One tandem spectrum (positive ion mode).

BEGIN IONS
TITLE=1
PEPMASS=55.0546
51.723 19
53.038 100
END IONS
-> Best ion formula, uncertain: C4H7+. May be an in-source fragment.

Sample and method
Sample origin: Homo sapiens
Instrument: 6545 Q-TOF LC/MS
Study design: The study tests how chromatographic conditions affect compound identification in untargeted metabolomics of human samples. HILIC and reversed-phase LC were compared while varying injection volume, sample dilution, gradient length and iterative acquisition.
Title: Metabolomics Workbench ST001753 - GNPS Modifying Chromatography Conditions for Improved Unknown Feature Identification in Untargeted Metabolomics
